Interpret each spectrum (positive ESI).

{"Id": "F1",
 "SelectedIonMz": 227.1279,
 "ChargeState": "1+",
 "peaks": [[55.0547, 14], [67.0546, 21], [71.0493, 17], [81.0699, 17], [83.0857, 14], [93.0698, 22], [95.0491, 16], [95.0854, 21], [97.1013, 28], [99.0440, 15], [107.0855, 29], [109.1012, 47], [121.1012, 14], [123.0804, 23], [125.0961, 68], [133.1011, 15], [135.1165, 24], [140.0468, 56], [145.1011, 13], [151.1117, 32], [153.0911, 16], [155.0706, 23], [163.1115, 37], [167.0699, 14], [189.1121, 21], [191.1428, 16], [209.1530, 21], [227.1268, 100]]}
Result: Likely formula C12H18O4 ([M+H]+, ion C12H19O4+). (p = 0.79). Retention 3.9 min.
Assigned peaks: 55.0547 C4H7+ loss of C8H12O4; 67.0546 C5H7+ loss of C7H12O4; 71.0493 C4H7O+ loss of C8H12O3; 81.0699 C6H9+ loss of C6H10O4; 83.0857 C6H11+ loss of C6H8O4; 93.0698 C7H9+ loss of C5H10O4; 95.0491 C6H7O+ loss of C6H12O3; 95.0854 C7H11+ loss of C5H8O4; 97.1013 C7H13+ loss of C5H6O4; 99.0440 C5H7O2+ loss of C7H12O2; 107.0855 C8H11+ loss of C4H8O4; 109.1012 C8H13+ loss of C4H6O4; 121.1012 C9H13+ loss of C3H6O4; 123.0804 C8H11O+ loss of C4H8O3; 125.0961 C8H13O+ loss of C4H6O3; 133.1011 C10H13+ loss of C2H6O4; 135.1165 C10H15+ loss of C2H4O4; 140.0468 C7H8O3+•; 145.1011 C11H13+ loss of CH6O4; 151.1117 C10H15O+ loss of C2H4O3; 153.0911 C9H13O2+ loss of C3H6O2; 155.0706 C8H11O3+ loss of C4H8O; 163.1115 C11H15O+ loss of CH2O2 + H2O; 167.0699 C9H11O3+ loss of C3H8O; 189.1121 C9H17O4+ loss of C3H2; 227.1268 precursor

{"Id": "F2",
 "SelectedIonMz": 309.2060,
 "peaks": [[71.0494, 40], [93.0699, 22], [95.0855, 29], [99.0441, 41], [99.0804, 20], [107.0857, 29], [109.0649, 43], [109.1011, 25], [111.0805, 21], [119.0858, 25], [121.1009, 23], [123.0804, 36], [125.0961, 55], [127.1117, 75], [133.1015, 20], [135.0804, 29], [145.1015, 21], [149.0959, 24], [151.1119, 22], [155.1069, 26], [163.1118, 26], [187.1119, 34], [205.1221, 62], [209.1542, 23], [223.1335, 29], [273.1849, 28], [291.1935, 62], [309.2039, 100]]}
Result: Mass differences fit 2 H2O to 273.1849. Fragments with one fitting formula: 163.1118 C11H15O+, 155.1069 C9H15O2+, 151.1119 C10H15O+, 149.0959 C10H13O+, 145.1015 C11H13+, 135.0804 C9H11O+, 133.1015 C10H13+, 127.1117 C8H15O+, 125.0961 C8H13O+, 123.0804 C8H11O+, 121.1009 C9H13+, 119.0858 C9H11+, 111.0805 C7H11O+, 109.1011 C8H13+, 109.0649 C7H9O+, 107.0857 C8H11+, 99.0804 C6H11O+, 99.0441 C5H7O2+, 95.0855 C7H11+, 93.0699 C7H9+, 71.0494 C4H7O+. No formula scored well. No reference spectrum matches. Retention 3.9 min.

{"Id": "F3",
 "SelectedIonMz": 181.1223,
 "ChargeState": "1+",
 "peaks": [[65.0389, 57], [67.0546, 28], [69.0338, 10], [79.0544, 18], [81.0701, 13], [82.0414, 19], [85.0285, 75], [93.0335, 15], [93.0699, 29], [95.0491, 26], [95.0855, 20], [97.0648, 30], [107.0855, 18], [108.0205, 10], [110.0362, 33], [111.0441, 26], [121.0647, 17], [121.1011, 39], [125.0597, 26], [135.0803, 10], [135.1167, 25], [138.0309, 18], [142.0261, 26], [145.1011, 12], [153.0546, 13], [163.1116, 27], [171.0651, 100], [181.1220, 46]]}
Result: Ion formula C11H17O2+; adduct and structure open. (p = 1.00). Retention 4.0 min.
Assigned peaks: 65.0389 C5H5+ loss of C6H12O2; 67.0546 C5H7+ loss of C6H10O2; 69.0338 C4H5O+ loss of C7H12O; 79.0544 C6H7+ loss of C5H10O2; 81.0701 C6H9+ loss of C5H8O2; 85.0285 C4H5O2+ loss of C7H12; 93.0335 C6H5O+ loss of C5H12O; 93.0699 C7H9+ loss of C4H8O2; 95.0491 C6H7O+ loss of C5H10O; 95.0855 C7H11+ loss of C4H6O2; 97.0648 C6H9O+ loss of C5H8O; 107.0855 C8H11+ loss of C3H6O2; 110.0362 C6H6O2+•; 111.0441 C6H7O2+ loss of C5H10; 121.0647 C8H9O+ loss of C3H8O; 121.1011 C9H13+ loss of C2H4O2; 125.0597 C7H9O2+ loss of C4H8; 135.0803 C9H11O+ loss of C2H6O; 135.1167 C10H15+ loss of CH2O2; 145.1011 C11H13+ loss of 2 H2O; 163.1116 C11H15O+ loss of H2O; 181.1220 precursor

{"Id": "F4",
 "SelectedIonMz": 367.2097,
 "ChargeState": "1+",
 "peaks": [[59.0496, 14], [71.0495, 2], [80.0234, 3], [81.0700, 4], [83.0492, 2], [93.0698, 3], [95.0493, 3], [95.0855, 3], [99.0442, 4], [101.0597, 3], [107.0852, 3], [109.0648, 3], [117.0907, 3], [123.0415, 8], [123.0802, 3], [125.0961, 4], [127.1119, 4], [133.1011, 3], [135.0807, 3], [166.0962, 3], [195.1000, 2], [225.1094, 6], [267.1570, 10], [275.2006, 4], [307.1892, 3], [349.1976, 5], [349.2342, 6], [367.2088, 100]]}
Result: Best ion formula, uncertain: C18H32NaO6+. Another ion of the same compound would help confirm this. (p = 0.85). Retention 4.0 min.
Assigned peaks: 59.0496 C3H7O+; 71.0495 C4H7O+; 81.0700 C6H9+; 83.0492 C5H7O+; 93.0698 C7H9+; 95.0493 C6H7O+; 95.0855 C7H11+; 99.0442 C5H7O2+; 101.0597 C5H9O2+; 107.0852 C8H11+; 109.0648 C7H9O+; 117.0907 C6H13O2+; 123.0415 C5H8NaO2+; 123.0802 C8H11O+; 125.0961 C8H13O+; 127.1119 C8H15O+; 133.1011 C10H13+; 135.0807 C9H11O+; 195.1000 C9H16NaO3+ loss of C9H16O3; 225.1094 C10H18NaO4+ loss of C8H14O2; 267.1570 C13H24NaO4+ loss of C5H8O2; 275.2006 C18H27O2+ loss of H5NaO4; 349.1976 C18H30NaO5+ loss of H2O; 367.2088 precursor

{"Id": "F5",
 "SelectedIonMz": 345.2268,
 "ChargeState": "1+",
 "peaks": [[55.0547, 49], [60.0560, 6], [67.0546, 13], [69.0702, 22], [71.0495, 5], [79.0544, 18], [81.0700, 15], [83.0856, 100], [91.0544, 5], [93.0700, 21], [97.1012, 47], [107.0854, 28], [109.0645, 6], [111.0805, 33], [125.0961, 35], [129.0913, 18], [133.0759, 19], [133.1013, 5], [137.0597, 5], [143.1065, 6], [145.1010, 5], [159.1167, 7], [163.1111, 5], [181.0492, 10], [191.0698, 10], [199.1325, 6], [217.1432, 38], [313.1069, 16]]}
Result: Best ion formula, uncertain: C18H33O6+. Retention 4.0 min.
Assigned peaks: 55.0547 C4H7+; 67.0546 C5H7+; 69.0702 C5H9+; 71.0495 C4H7O+; 79.0544 C6H7+; 81.0700 C6H9+; 83.0856 C6H11+; 91.0544 C7H7+; 93.0700 C7H9+; 97.1012 C7H13+; 107.0854 C8H11+; 109.0645 C7H9O+; 111.0805 C7H11O+; 125.0961 C8H13O+; 129.0913 C7H13O2+; 133.1013 C10H13+; 137.0597 C8H9O2+; 143.1065 C8H15O2+; 145.1010 C11H13+; 159.1167 C12H15+ loss of C6H18O6; 163.1111 C11H15O+ loss of C7H18O5; 181.0492 C9H9O4+ loss of C9H24O2; 199.1325 C11H19O3+ loss of C7H14O3; 217.1432 C11H21O4+ loss of C7H12O2

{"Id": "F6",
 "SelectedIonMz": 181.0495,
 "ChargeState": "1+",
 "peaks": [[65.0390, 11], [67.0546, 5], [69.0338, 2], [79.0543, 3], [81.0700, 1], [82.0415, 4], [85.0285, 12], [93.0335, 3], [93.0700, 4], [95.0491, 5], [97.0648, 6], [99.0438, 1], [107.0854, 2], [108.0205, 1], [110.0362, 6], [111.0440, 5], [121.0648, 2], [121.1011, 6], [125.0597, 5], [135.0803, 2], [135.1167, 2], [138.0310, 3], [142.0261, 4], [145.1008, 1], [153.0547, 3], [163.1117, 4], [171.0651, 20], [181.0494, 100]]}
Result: Ion formula C9H9O4+; adduct and structure open. (p = 1.00). Retention 4.0 min.
Assigned peaks: 65.0390 C5H5+ loss of C4H4O4; 67.0546 C5H7+ loss of C4H2O4; 69.0338 C4H5O+ loss of C5H4O3; 79.0543 C6H7+ loss of C3H2O4; 81.0700 C6H9+ loss of C3O4; 85.0285 C4H5O2+ loss of C5H4O2; 93.0335 C6H5O+ loss of C3H4O3; 93.0700 C7H9+ loss of C2O4; 95.0491 C6H7O+ loss of C3H2O3; 97.0648 C6H9O+ loss of C3O3; 99.0438 C5H7O2+ loss of C4H2O2; 110.0362 C6H6O2+•; 111.0440 C6H7O2+ loss of C3H2O2; 125.0597 C7H9O2+ loss of C2O2; 138.0310 C7H6O3+•; 142.0261 C6H6O4+•; 153.0547 C8H9O3+ loss of CO; 181.0494 precursor

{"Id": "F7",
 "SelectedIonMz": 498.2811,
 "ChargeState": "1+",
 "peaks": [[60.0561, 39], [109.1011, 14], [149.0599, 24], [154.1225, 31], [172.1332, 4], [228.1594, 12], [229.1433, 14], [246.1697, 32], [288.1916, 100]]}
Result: Best ion formula, uncertain: C24H40N3O8+. (p = 0.51). Retention 4.0 min.
Assigned peaks: 109.1011 C8H13+; 149.0599 C9H9O2+; 154.1225 C9H16NO+; 172.1332 C9H18NO2+; 228.1594 C12H22NO3+; 229.1433 C12H21O4+; 246.1697 C12H24NO4+; 288.1916 C13H26N3O4+

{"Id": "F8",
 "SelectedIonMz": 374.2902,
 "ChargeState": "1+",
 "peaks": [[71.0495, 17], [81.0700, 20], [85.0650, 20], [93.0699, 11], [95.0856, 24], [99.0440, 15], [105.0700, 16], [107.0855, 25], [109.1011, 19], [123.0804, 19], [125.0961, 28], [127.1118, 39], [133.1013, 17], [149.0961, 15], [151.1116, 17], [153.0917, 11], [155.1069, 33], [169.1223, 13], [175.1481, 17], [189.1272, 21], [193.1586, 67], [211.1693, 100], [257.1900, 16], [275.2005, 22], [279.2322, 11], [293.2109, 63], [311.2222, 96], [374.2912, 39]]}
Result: Best ion formula, uncertain: C20H40NO5+. A better scan would help confirm this. (p = 0.76). Retention 4.0 min.
Assigned peaks: 71.0495 C4H7O+; 81.0700 C6H9+; 85.0650 C5H9O+; 93.0699 C7H9+; 95.0856 C7H11+; 99.0440 C5H7O2+; 105.0700 C8H9+; 107.0855 C8H11+; 109.1011 C8H13+; 123.0804 C8H11O+; 125.0961 C8H13O+; 127.1118 C8H15O+; 133.1013 C10H13+; 149.0961 C10H13O+; 151.1116 C10H15O+; 153.0917 C9H13O2+; 155.1069 C9H15O2+; 169.1223 C10H17O2+; 175.1481 C13H19+ loss of C7H21NO5; 189.1272 C13H17O+ loss of C7H23NO4; 193.1586 C13H21O+ loss of C7H19NO4; 211.1693 C13H23O2+ loss of C7H17NO3; 257.1900 C18H25O+ loss of C2H15NO4; 275.2005 C18H27O2+ loss of C2H13NO3; 279.2322 C18H31O2+ loss of C2H9NO3; 293.2109 C18H29O3+ loss of C2H11NO2; 311.2222 C18H31O4+ loss of C2H9NO; 374.2912 precursor

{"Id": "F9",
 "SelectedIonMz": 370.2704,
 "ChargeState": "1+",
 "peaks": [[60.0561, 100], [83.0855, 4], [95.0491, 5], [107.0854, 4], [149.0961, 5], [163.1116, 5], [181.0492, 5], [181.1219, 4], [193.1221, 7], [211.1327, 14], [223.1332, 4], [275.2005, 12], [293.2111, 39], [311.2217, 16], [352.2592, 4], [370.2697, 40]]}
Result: Tentative formulas, best first: C19H36N3O4+, score 0.86. If right, neutral C19H35N3O4, [M+H]+. Assuming C19H36N3O4+: fragments: 352.2592 C19H34N3O3+, 311.2217 C18H31O4+, 293.2111 C18H29O3+, 275.2005 C18H27O2+, 223.1332 C13H19O3+, 211.1327 C12H19O3+, 193.1221 C12H17O2+, 181.1219 C11H17O2+, 181.0492 C9H9O4+, 163.1116 C11H15O+, 149.0961 C10H13O+, 107.0854 C8H11+, 95.0491 C6H7O+, 83.0855 C6H11+. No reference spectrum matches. Retention 4.0 min.

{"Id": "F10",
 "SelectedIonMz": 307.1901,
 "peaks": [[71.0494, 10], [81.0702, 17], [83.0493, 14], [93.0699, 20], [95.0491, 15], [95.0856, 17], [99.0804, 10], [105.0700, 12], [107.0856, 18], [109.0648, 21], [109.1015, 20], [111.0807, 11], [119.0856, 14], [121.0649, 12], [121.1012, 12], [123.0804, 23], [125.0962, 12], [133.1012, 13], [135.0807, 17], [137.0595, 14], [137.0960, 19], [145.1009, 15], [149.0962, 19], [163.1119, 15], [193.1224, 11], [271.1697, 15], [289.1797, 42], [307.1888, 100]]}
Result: Ion formula C18H27O4+; adduct and structure open. A better scan would help confirm this. (p = 0.95). Retention 4.0 min.
Assigned peaks: 71.0494 C4H7O+; 81.0702 C6H9+; 83.0493 C5H7O+; 93.0699 C7H9+; 95.0491 C6H7O+; 95.0856 C7H11+; 99.0804 C6H11O+; 105.0700 C8H9+; 107.0856 C8H11+; 109.0648 C7H9O+ loss of C11H18O3; 109.1015 C8H13+ loss of C10H14O4; 111.0807 C7H11O+ loss of C11H16O3; 119.0856 C9H11+ loss of C9H16O4; 121.0649 C8H9O+ loss of C10H18O3; 121.1012 C9H13+ loss of C9H14O4; 123.0804 C8H11O+ loss of C10H16O3; 125.0962 C8H13O+ loss of C10H14O3; 133.1012 C10H13+ loss of C8H14O4; 135.0807 C9H11O+ loss of C9H16O3; 137.0595 C8H9O2+ loss of C10H18O2; 137.0960 C9H13O+ loss of C9H14O3; 145.1009 C11H13+ loss of C7H14O4; 149.0962 C10H13O+ loss of C8H14O3; 163.1119 C11H15O+ loss of C7H12O3; 193.1224 C12H17O2+ loss of C6H10O2; 271.1697 C18H23O2+ loss of 2 H2O; 289.1797 C18H25O3+ loss of H2O; 307.1888 precursor

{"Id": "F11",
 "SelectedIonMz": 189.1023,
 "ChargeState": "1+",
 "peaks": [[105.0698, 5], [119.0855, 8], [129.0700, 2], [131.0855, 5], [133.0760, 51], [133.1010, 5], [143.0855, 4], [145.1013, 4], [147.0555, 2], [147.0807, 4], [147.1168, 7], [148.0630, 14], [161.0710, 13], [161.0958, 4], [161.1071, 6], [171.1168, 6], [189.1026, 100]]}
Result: Likely formula C11H12N2O ([M+H]+, ion C11H13N2O+). (p = 0.74). Retention 4.1 min.
Ranked candidates for C11H12N2O [M+H]+: 1-methyl-3-prop-2-enylbenzimidazol-2-one, C=CCn1c(=O)n(C)c2ccccc21 10%; not listed 90%
Assigned peaks: 105.0698 C8H9+ loss of C3H4N2O; 119.0855 C9H11+ loss of C2H2N2O; 129.0700 C10H9+ loss of CH4N2O; 131.0855 C10H11+ loss of CH2N2O; 133.0760 C8H9N2+ loss of C3H4O; 133.1010 C10H13+ loss of CN2O; 147.0555 C8H7N2O+ loss of C3H6; 147.0807 C10H11O+ loss of CH2N2; 148.0630 C8H8N2O+•; 161.0710 C9H9N2O+ loss of C2H4; 161.1071 C10H13N2+ loss of CO; 189.1026 precursor

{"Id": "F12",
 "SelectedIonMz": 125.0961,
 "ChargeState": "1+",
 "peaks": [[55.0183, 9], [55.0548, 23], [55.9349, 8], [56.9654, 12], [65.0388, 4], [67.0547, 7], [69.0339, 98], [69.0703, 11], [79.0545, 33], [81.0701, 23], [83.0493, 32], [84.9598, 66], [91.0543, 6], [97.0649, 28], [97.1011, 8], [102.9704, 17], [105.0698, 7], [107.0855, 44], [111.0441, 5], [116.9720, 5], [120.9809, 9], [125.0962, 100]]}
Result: Likely formula C8H12O ([M+H]+, ion C8H13O+). (p = 0.76). Retention 4.1 min.
Ranked candidates for C8H12O [M+H]+: 3,6-dimethylcyclohex-3-en-1-one, CC1=CCC(C)C(=O)C1 5%; 4,5-dimethylcyclohex-3-en-1-one, CC1=CCC(=O)CC1C 4%; 3,5-Dimethyl-2-cyclohexen-1-one, CC1=CC(=O)CC(C)C1 3%; not listed 88%
Assigned peaks: 55.0183 C3H3O+ loss of C5H10; 55.0548 C4H7+ loss of C4H6O; 65.0388 C5H5+ loss of C3H8O; 67.0547 C5H7+ loss of C3H6O; 69.0339 C4H5O+ loss of C4H8; 69.0703 C5H9+ loss of C3H4O; 79.0545 C6H7+ loss of C2H6O; 81.0701 C6H9+ loss of C2H4O; 83.0493 C5H7O+ loss of C3H6; 91.0543 C7H7+ loss of CH6O; 97.0649 C6H9O+ loss of C2H4; 97.1011 C7H13+ loss of CO; 107.0855 C8H11+ loss of H2O; 125.0962 precursor

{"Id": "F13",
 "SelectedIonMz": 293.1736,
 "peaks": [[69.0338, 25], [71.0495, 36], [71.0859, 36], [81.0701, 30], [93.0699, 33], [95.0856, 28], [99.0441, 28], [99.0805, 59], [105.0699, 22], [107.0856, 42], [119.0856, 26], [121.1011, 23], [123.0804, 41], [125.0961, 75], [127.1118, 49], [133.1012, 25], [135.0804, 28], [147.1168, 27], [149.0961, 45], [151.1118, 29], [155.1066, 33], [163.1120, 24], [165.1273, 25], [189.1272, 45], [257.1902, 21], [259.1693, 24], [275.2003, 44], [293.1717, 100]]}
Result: Mass differences fit C6H10O4 to 147.1168. Fragments with one fitting formula: 165.1273 C11H17O+, 163.1120 C11H15O+, 155.1066 C9H15O2+, 151.1118 C10H15O+, 149.0961 C10H13O+, 147.1168 C11H15+, 135.0804 C9H11O+, 133.1012 C10H13+, 127.1118 C8H15O+, 125.0961 C8H13O+, 123.0804 C8H11O+, 121.1011 C9H13+, 119.0856 C9H11+, 107.0856 C8H11+, 105.0699 C8H9+, 99.0805 C6H11O+, 99.0441 C5H7O2+, 95.0856 C7H11+, 93.0699 C7H9+, 81.0701 C6H9+, 71.0859 C5H11+, 71.0495 C4H7O+, 69.0338 C4H5O+. No formula scored well. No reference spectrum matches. Retention 4.1 min.

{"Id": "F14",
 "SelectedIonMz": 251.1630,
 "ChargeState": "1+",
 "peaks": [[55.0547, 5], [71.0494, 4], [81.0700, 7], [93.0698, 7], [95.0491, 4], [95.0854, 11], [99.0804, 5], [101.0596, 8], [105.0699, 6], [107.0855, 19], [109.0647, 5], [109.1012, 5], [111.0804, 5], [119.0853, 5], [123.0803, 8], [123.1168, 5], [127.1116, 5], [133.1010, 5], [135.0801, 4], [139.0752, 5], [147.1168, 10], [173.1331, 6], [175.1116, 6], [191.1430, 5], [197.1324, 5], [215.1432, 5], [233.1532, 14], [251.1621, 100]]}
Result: Mass differences fit H2O to 233.1532, 3 H2O to 197.1324, C2H4O2 to 191.1430. Fragments with one fitting formula: 147.1168 C11H15+, 135.0801 C9H11O+, 133.1010 C10H13+, 127.1116 C8H15O+, 123.1168 C9H15+, 123.0803 C8H11O+, 119.0853 C9H11+, 111.0804 C7H11O+, 109.1012 C8H13+, 109.0647 C7H9O+, 107.0855 C8H11+, 105.0699 C8H9+, 101.0596 C5H9O2+, 99.0804 C6H11O+, 95.0854 C7H11+, 95.0491 C6H7O+, 93.0698 C7H9+, 81.0700 C6H9+, 71.0494 C4H7O+, 55.0547 C4H7+. No formula scored well. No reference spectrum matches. Retention 4.1 min.

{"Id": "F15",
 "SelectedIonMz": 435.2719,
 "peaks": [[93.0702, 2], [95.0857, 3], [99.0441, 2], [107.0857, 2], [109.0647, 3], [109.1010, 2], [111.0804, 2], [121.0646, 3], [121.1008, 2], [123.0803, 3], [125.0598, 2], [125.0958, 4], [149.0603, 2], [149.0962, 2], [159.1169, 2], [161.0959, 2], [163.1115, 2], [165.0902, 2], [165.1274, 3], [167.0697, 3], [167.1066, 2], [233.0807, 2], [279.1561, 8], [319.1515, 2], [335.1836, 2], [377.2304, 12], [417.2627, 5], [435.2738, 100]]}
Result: Best ion formula, uncertain: C23H40NaO6+. (p = 0.58). Retention 4.1 min.
Assigned peaks: 93.0702 C7H9+; 95.0857 C7H11+; 99.0441 C5H7O2+; 107.0857 C8H11+; 109.0647 C7H9O+; 109.1010 C8H13+; 111.0804 C7H11O+; 121.0646 C8H9O+; 121.1008 C9H13+; 123.0803 C8H11O+; 125.0598 C7H9O2+; 125.0958 C8H13O+; 149.0603 C9H9O2+; 149.0962 C10H13O+; 159.1169 C12H15+; 161.0959 C11H13O+; 163.1115 C11H15O+; 165.0902 C10H13O2+; 165.1274 C11H17O+; 167.0697 C9H11O3+; 167.1066 C10H15O2+; 279.1561 C14H24NaO4+ loss of C9H16O2; 319.1515 C16H24NaO5+ loss of C7H16O; 335.1836 C17H28NaO5+ loss of C6H12O; 377.2304 C20H34NaO5+ loss of C3H6O; 435.2738 precursor

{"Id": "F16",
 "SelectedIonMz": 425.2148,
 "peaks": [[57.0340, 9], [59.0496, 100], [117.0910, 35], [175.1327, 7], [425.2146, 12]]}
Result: Likely formula C20H34O8 ([M+Na]+, ion C20H34NaO8+). A better scan would help confirm this. (p = 0.86). Retention 4.2 min.
Assigned peaks: 57.0340 C3H5O+; 59.0496 C3H7O+; 117.0910 C6H13O2+; 175.1327 C9H19O3+; 425.2146 precursor

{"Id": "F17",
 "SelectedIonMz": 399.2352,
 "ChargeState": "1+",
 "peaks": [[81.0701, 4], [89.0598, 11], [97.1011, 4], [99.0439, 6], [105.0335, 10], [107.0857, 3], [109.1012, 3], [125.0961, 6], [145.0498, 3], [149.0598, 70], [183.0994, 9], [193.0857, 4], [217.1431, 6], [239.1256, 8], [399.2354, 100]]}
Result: Likely formula C19H36O7 ([M+Na]+, ion C19H36NaO7+). (p = 0.86). Retention 4.2 min.
Assigned peaks: 81.0701 C6H9+; 89.0598 C4H9O2+; 97.1011 C7H13+; 99.0439 C5H7O2+; 105.0335 C7H5O+; 107.0857 C8H11+; 109.1012 C8H13+; 125.0961 C8H13O+; 145.0498 C6H9O4+; 149.0598 C9H9O2+; 183.0994 C8H16NaO3+; 193.0857 C11H13O3+; 217.1431 C11H21O4+ loss of C8H15NaO3; 239.1256 C11H20NaO4+ loss of C8H16O3; 399.2354 precursor

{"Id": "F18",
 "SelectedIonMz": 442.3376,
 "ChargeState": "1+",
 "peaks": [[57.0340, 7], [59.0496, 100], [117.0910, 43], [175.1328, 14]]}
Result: Likely PPG (7), CC(O)COC(C)COC(C)COC(C)COC(C)COC(C)COC(C)CO (C21H44O8, [M+NH4]+). (p = 0.86). Retention 4.2 min.
Ranked candidates for C21H44O8 [M+NH4]+: PPG (7), CC(O)COC(C)COC(C)COC(C)COC(C)COC(C)COC(C)CO 86%; CC(O)COCC(C)OCC(C)OCC(C)OCC(C)OCC(C)OCC(C)O 3%; not listed 11%
Assigned peaks: 57.0340 C3H5O+; 59.0496 C3H7O+; 117.0910 C6H13O2+; 175.1328 C9H19O3+

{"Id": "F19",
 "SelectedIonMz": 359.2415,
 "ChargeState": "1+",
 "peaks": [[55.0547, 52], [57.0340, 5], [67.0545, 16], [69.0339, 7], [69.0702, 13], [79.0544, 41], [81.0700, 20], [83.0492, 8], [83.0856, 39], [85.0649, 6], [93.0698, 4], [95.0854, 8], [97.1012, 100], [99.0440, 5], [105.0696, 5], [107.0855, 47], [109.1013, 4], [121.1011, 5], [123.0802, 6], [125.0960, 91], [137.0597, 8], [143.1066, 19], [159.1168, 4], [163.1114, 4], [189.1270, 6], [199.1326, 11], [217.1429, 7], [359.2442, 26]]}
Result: Best ion formula, uncertain: C19H35O6+. Another ion of the same compound would help confirm this. (p = 0.86). Retention 4.3 min.
Assigned peaks: 55.0547 C4H7+; 57.0340 C3H5O+; 67.0545 C5H7+; 69.0339 C4H5O+; 69.0702 C5H9+; 79.0544 C6H7+; 81.0700 C6H9+; 83.0492 C5H7O+; 83.0856 C6H11+; 85.0649 C5H9O+; 93.0698 C7H9+; 95.0854 C7H11+; 97.1012 C7H13+; 99.0440 C5H7O2+; 105.0696 C8H9+; 107.0855 C8H11+; 109.1013 C8H13+; 121.1011 C9H13+; 123.0802 C8H11O+; 125.0960 C8H13O+; 137.0597 C8H9O2+; 143.1066 C8H15O2+; 159.1168 C12H15+; 163.1114 C11H15O+ loss of C8H20O5; 189.1270 C13H17O+ loss of C6H18O5; 199.1326 C11H19O3+ loss of C8H16O3; 217.1429 C11H21O4+ loss of C8H14O2; 359.2442 precursor

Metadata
Source given for the study: environmental samples
Acquired on: Q Exactive
Sample: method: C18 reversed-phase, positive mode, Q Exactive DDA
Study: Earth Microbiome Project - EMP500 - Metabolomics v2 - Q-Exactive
